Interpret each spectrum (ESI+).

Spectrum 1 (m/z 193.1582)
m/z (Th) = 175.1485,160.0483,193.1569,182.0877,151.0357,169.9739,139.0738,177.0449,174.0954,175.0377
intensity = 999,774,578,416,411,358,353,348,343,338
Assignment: Ion formula probably C13H21O+. Some main peaks are unassigned, so the spectrum may be mixed. RT 1.0 min.

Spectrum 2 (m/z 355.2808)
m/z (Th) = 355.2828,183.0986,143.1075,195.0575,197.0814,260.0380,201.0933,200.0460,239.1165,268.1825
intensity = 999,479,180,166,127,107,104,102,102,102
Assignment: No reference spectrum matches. No confident formula. Small ions: 143.1075 C8H15O2+. RT 1.0 min.

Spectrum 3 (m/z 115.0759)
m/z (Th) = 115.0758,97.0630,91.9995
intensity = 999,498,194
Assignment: Ion formula C6H11O2+; adduct and structure open. A better scan would help confirm this. RT 2.3 min.

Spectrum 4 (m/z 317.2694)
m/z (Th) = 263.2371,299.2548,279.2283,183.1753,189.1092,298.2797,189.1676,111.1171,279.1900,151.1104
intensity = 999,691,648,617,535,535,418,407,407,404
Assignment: Tentatively 9,10-Dihydroxystearic acid, CCCCCCCCC(O)C(O)CCCCCCCC(=O)O or a related isomer (C18H36O4, [M+H]+). Some main peaks are unassigned, so the spectrum may be mixed. RT 5.3 min.

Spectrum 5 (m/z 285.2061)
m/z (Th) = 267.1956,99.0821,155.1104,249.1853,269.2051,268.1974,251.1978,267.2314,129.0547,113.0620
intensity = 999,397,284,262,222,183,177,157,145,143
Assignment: Likely formula C16H28O4 ([M+H]+, ion C16H29O4+). Some main peaks are unassigned, so the spectrum may be mixed. RT 5.7 min.

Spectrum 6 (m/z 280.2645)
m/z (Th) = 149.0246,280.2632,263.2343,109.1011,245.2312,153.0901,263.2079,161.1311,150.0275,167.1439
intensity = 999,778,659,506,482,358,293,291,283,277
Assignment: Ion formula C18H34NO+; adduct and structure open. RT 6.0 min.

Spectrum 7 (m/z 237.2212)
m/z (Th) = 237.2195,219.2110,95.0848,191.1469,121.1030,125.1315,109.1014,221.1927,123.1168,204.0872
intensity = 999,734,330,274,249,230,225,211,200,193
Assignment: Ion formula C16H29O+; adduct and structure open. Some main peaks are unassigned, so the spectrum may be mixed. RT 6.0 min.

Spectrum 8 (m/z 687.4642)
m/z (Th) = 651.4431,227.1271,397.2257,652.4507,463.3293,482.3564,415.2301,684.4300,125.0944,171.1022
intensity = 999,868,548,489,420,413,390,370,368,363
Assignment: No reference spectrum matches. No confident formula. Precursor loses 2 H2O to 651.4431. Small ions: 171.1022 C9H15O3+. RT 7.2 min.

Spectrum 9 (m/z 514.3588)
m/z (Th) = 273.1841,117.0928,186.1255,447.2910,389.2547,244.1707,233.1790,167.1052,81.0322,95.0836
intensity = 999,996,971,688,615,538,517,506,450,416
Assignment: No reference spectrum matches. No confident formula. RT 7.2 min.

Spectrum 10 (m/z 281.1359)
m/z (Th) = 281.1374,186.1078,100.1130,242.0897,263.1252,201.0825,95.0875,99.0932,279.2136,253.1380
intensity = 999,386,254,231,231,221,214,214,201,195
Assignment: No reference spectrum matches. No confident formula. Precursor loses H2O to 263.1252. RT 9.6 min.

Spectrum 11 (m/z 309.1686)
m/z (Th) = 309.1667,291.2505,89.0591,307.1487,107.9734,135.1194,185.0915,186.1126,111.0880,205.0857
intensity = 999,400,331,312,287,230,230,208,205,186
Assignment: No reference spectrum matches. No confident formula. Small ions: 89.0591 C4H9O2+. Commonly read as 89.0591 (polyethylene glycol unit), though other structures fit. RT 9.9 min.

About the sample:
Listed for the study as a whole: Homo sapiens, environmental samples
Instrument: maXis
Preparation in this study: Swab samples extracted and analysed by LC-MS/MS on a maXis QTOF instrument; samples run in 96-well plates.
Material: house wall surface
Project: Amazon skin and environmental samples
